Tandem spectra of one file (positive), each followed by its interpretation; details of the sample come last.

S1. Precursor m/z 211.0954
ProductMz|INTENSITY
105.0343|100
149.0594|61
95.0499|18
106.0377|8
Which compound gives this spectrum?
[M+H]+ of C11H14O4; best candidate, uncertain: 2-(2-Hydroxyethoxy)ethyl benzoate, O=C(OCCOCCO)c1ccccc1. Likely class: Benzene and substituted derivatives. A better scan would help confirm this. Confidence 0.62. Retention time: 0.1 min.
Fragment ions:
  149.0594 C9H9O2+ (loss of C2H6O2)
  105.0343 C7H5O+
  95.0499 C6H7O+
Chance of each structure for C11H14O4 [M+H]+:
  2-(2-Hydroxyethoxy)ethyl benzoate, O=C(OCCOCCO)c1ccccc1 (0.62)
  not listed (0.38)

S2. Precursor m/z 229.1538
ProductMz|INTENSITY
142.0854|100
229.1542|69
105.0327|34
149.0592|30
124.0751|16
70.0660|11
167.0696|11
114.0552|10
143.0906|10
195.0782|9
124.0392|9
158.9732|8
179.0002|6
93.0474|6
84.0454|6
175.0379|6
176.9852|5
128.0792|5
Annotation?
Ion formula C11H21N2O3+; adduct and structure open. A better scan would help confirm this. Confidence 0.97. Retention time: 0.4 min.
Fragment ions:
  229.1542 precursor
  142.0854 C7H12NO2+ (loss of C4H9NO)
  124.0751 C7H10NO+
  124.0392 C6H6NO2+
  114.0552 C5H8NO2+
  105.0327 C7H5O+
  84.0454 C4H6NO+
  70.0660 C4H8N+
Chance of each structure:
  Tmap, CC(C(=O)N1CCCC1C(=O)[O-])[N+](C)(C)C as [M]+ (0.30)
  C[N+](C)(C)CCC(=O)N1CCCC1C(=O)O as [M]+ (in silico) (0.03)
  not listed (0.67)

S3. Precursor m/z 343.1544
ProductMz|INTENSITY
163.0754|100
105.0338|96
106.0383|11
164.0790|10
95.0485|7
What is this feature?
[M+H]+ of C20H22O5; best candidate, uncertain: Di(propylene glycol) dibenzoate, CC(COCC(C)OC(=O)c1ccccc1)OC(=O)c1ccccc1. Likely class: Benzene and substituted derivatives. Confidence 0.61. Retention time: 0.6 min.
Fragment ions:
  163.0754 C10H11O2+
  105.0338 C7H5O+
  95.0485 C6H7O+
Chance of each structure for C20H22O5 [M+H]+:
  Di(propylene glycol) dibenzoate, CC(COCC(C)OC(=O)c1ccccc1)OC(=O)c1ccccc1 (0.61)
  2-(2-benzoyloxypropoxy)propyl benzoate, CC(COC(=O)c1ccccc1)OCC(C)OC(=O)c1ccccc1 (0.11)
  3-(3-benzoyloxypropoxy)propyl benzoate, O=C(OCCCOCCCOC(=O)c1ccccc1)c1ccccc1 (0.10)
  2-(1-benzoyloxypropan-2-yloxy)propyl benzoate, CC(COC(=O)c1ccccc1)OC(C)COC(=O)c1ccccc1 (0.09)
  not listed (0.09)

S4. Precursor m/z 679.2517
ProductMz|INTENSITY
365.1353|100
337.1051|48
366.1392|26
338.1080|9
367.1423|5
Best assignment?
Candidate ion formulas, none certain: C40H39O10+ (100% of fragment height). Retention time: 1.2 min.

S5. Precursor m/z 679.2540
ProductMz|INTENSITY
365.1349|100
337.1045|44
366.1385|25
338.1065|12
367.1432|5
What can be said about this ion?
Candidate ion formulas, none certain: C40H39O10+ (95% of fragment height). Retention time: 1.7 min.

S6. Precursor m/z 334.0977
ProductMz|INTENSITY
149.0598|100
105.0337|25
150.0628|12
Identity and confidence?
Unassigned. Retention time: 2.0 min.

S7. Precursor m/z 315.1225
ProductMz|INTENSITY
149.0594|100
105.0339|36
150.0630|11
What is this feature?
[M+H]+ of C18H18O5; best candidate, uncertain: Diethylene glycol dibenzoate, O=C(OCCOCCOC(=O)c1ccccc1)c1ccccc1. Confidence 0.56. Retention time: 2.2 min.
Fragment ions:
  149.0594 C9H9O2+
  105.0339 C7H5O+
Chance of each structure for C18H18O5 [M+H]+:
  Diethylene glycol dibenzoate, O=C(OCCOCCOC(=O)c1ccccc1)c1ccccc1 (0.56)
  not listed (0.44)

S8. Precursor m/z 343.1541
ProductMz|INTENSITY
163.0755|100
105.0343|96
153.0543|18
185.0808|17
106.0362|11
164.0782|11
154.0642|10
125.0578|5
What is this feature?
[M+H]+ of C20H22O5; best candidate, uncertain: Di(propylene glycol) dibenzoate, CC(COCC(C)OC(=O)c1ccccc1)OC(=O)c1ccccc1. Likely class: Benzene and substituted derivatives. Confidence 0.59. Retention time: 2.3 min.
Fragment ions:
  185.0808 C9H13O4+
  163.0755 C10H11O2+
  153.0543 C8H9O3+
  105.0343 C7H5O+
Chance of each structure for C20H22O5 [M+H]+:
  Di(propylene glycol) dibenzoate, CC(COCC(C)OC(=O)c1ccccc1)OC(=O)c1ccccc1 (0.59)
  2-(2-benzoyloxypropoxy)propyl benzoate, CC(COC(=O)c1ccccc1)OCC(C)OC(=O)c1ccccc1 (0.11)
  3-(3-benzoyloxypropoxy)propyl benzoate, O=C(OCCCOCCCOC(=O)c1ccccc1)c1ccccc1 (0.10)
  2-(1-benzoyloxypropan-2-yloxy)propyl benzoate, CC(COC(=O)c1ccccc1)OC(C)COC(=O)c1ccccc1 (0.09)
  not listed (0.11)

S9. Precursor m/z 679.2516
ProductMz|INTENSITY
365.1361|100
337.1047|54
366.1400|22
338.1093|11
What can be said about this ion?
Candidate ion formulas, none certain: C40H39O10+ (92% of fragment height). Retention time: 2.3 min.

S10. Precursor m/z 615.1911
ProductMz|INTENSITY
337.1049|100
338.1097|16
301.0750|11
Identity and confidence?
Candidate ion formulas, none certain: C27H35O16+ (100% of fragment height). Retention time: 2.7 min.

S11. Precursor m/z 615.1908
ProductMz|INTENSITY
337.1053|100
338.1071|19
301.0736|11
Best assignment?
Candidate ion formulas, none certain: C27H35O16+ (95% of fragment height). Retention time: 2.7 min.

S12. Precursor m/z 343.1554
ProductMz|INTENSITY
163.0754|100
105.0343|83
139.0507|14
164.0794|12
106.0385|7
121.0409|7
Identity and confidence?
[M+H]+ of C20H22O5; best candidate, uncertain: Di(propylene glycol) dibenzoate, CC(COCC(C)OC(=O)c1ccccc1)OC(=O)c1ccccc1. Confidence 0.60. Retention time: 2.8 min.
Fragment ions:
  163.0754 C10H11O2+
  105.0343 C7H5O+
Chance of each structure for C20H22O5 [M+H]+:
  Di(propylene glycol) dibenzoate, CC(COCC(C)OC(=O)c1ccccc1)OC(=O)c1ccccc1 (0.60)
  2-(2-benzoyloxypropoxy)propyl benzoate, CC(COC(=O)c1ccccc1)OCC(C)OC(=O)c1ccccc1 (0.11)
  3-(3-benzoyloxypropoxy)propyl benzoate, O=C(OCCCOCCCOC(=O)c1ccccc1)c1ccccc1 (0.10)
  2-(1-benzoyloxypropan-2-yloxy)propyl benzoate, CC(COC(=O)c1ccccc1)OC(C)COC(=O)c1ccccc1 (0.09)
  not listed (0.10)

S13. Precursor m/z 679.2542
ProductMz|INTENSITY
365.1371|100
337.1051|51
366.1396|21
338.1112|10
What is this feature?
Candidate ion formulas, none certain: C40H39O10+ (96% of fragment height). Retention time: 2.8 min.

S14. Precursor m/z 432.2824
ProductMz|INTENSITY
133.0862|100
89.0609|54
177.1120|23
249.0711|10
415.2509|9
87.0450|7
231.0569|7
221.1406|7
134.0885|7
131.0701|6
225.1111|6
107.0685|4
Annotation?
Likely Nonaethylene glycol, OCCOCCOCCOCCOCCOCCOCCOCCOCCO (C18H38O10, [M+NH4]+). Likely class: Organooxygen compounds. Confidence 0.86. Retention time: 3.0 min.
Fragment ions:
  415.2509 C18H39O10+ (loss of NH3)
  225.1111 C12H17O4+
  221.1406 C10H21O5+ (*CCOCCOCCOCCOCCO)
  177.1120 C8H17O4+ (*CCOCCOCCOCCO)
  133.0862 C6H13O3+ (*CCOCCOCCO)
  131.0701 C6H11O3+
  89.0609 C4H9O2+ (*CCOCCO)
  87.0450 C4H7O2+
Chance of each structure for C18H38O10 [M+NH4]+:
  Nonaethylene glycol, OCCOCCOCCOCCOCCOCCOCCOCCOCCO (0.86)
  not listed (0.14)

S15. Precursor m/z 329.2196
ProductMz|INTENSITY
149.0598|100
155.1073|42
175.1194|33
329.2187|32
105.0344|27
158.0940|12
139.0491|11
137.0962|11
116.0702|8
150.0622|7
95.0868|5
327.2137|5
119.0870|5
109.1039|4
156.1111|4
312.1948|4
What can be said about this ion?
Ion formula probably C15H29N4O4+. Confidence 0.71. Retention time: 3.2 min.
Fragment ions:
  312.1948 C15H26N3O4+ (loss of NH3)
  175.1194 C6H15N4O2+
  155.1073 C9H15O2+
  149.0598 C9H9O2+
  139.0491 C6H7N2O2+
  137.0962 C9H13O+
  119.0870 C9H11+
  116.0702 C5H10NO2+
  105.0344 C7H5O+
  95.0868 C7H11+
Chance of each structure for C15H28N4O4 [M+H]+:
  CCCCCC(=O)CCC(=O)NC(CCCNC(=N)N)C(=O)O (in silico) (0.15)
  not listed (0.85)

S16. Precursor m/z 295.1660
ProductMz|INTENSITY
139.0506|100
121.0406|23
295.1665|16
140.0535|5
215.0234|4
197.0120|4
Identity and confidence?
Likely formula C15H22N2O4 ([M+H]+, ion C15H23N2O4+). A better scan would help confirm this. Confidence 0.79. Retention time: 3.3 min.
Fragment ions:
  295.1665 precursor
  139.0506 C6H7N2O2+
  121.0406 C6H5N2O+

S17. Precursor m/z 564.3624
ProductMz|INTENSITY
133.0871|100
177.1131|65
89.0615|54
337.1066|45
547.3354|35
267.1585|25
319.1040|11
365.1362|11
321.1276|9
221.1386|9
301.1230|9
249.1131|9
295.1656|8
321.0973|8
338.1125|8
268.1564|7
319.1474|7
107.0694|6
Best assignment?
Likely dodecaethylene glycol, OCCOCCOCCOCCOCCOCCOCCOCCOCCOCCOCCOCCO (C24H50O13, [M+NH4]+). Likely class: Organooxygen compounds. Confidence 0.82. Retention time: 3.3 min.
Fragment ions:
  547.3354 C24H51O13+ (loss of NH3)
  268.1564 C14H22NO4+
  267.1585 C15H23O4+
  249.1131 C14H17O4+
  221.1386 C10H21O5+ (*CCOCCOCCOCCOCCO)
  177.1131 C8H17O4+ (*CCOCCOCCOCCO)
  133.0871 C6H13O3+ (*CCOCCOCCO)
  107.0694 C4H11O3+ (*OCCOCCO)
  89.0615 C4H9O2+ (*CCOCCO)
Chance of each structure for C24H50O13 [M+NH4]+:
  dodecaethylene glycol, OCCOCCOCCOCCOCCOCCOCCOCCOCCOCCOCCOCCO (0.82)
  not listed (0.18)

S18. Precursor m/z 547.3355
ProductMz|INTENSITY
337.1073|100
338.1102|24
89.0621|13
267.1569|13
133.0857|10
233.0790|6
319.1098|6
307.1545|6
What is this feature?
Ion formula C24H51O13+; adduct and structure open. A better scan would help confirm this. Some main peaks are unassigned, so the spectrum may be mixed. Retention time: 3.3 min.

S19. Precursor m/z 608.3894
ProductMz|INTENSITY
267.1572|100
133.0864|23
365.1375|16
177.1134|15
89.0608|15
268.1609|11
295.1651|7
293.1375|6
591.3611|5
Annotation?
[M+NH4]+ of C26H54O14; best candidate, uncertain: HO-PEG13-OH, OCCOCCOCCOCCOCCOCCOCCOCCOCCOCCOCCOCCOCCO. Likely class: Organooxygen compounds. Confidence 0.69. Retention time: 3.4 min.
Fragment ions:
  591.3611 C26H55O14+ (loss of NH3)
  293.1375 C16H21O5+
  267.1572 C15H23O4+
  177.1134 C8H17O4+
  133.0864 C6H13O3+
  89.0608 C4H9O2+
Chance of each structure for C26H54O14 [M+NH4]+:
  HO-PEG13-OH, OCCOCCOCCOCCOCCOCCOCCOCCOCCOCCOCCOCCOCCO (0.69)
  not listed (0.31)

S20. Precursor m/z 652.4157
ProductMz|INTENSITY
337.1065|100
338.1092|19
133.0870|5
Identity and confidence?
Ion formula probably C28H62NO15+. Retention time: 3.5 min.

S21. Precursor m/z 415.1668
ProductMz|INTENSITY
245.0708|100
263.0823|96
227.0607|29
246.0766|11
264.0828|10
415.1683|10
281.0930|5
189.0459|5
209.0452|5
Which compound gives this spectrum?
Ion formula probably C30H23O2+. Possibly formed in the source. Some main peaks are unassigned, so the spectrum may be mixed. Retention time: 3.5 min.

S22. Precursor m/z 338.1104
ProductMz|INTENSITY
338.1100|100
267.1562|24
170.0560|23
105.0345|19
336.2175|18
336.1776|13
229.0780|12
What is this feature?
Ion formula probably C18H18NaO5+. What was isolated is the M+1 isotope of that ion. Retention time: 3.6 min.

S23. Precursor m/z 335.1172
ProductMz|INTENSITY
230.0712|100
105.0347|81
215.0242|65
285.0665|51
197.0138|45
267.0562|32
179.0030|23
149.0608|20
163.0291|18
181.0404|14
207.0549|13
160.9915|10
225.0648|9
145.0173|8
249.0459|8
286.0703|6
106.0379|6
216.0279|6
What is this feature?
Mass differences fit C5H8 to 267.0562. Candidate ion formulas, none certain: C15H19N4O3S+ (95% of fragment height). Retention time: 3.7 min.

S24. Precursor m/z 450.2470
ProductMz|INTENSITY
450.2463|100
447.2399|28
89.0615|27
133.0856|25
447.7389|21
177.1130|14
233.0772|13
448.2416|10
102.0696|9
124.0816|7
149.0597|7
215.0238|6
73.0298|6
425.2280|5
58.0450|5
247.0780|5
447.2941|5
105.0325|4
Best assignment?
By mass alone: 89.0615 C4H9O2+, 73.0298 C3H5O2+. Retention time: 3.8 min.

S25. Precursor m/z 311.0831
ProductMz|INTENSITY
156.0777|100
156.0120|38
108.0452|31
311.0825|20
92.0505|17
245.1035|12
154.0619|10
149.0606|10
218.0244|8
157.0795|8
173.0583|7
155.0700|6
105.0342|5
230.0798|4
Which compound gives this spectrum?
Likely Sulfadimethoxine, COc1cc(NS(=O)(=O)c2ccc(N)cc2)nc(OC)n1 (C12H14N4O4S, [M+H]+). Likely class: Benzene and substituted derivatives. Confidence 0.78. Retention time: 3.8 min.
Fragment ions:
  311.0825 precursor
  245.1035 C12H13N4O2+ (loss of H2O2S)
  218.0244 C6H8N3O4S+ (*S(=O)(=O)Nc1cc(OC)nc(OC)n1)
  156.0777 C6H10N3O2+ (*Nc1cc(OC)nc(OC)n1)
  156.0120 C6H6NO2S+ (*S(=O)(=O)c1ccc(N)cc1)
  155.0700 C8H11O3+
  154.0619 C6H8N3O2+ (*Nc1cc(OC)nc(OC)n1)
  149.0606 C9H9O2+
  108.0452 C6H6NO+
  105.0342 C7H5O+
  92.0505 C6H6N+ (*c1ccc(N)cc1)
Chance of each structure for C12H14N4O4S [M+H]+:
  Sulfadimethoxine, COc1cc(NS(=O)(=O)c2ccc(N)cc2)nc(OC)n1 (0.78)
  sulphamoprine, COc1cc(OC)nc(NS(=O)(=O)c2ccc(N)cc2)n1 (0.09)
  Sulfadoxine, COc1ncnc(NS(=O)(=O)c2ccc(N)cc2)c1OC (0.05)
  not listed (0.08)

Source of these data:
Source: Homo sapiens
Instrument: maXis
Study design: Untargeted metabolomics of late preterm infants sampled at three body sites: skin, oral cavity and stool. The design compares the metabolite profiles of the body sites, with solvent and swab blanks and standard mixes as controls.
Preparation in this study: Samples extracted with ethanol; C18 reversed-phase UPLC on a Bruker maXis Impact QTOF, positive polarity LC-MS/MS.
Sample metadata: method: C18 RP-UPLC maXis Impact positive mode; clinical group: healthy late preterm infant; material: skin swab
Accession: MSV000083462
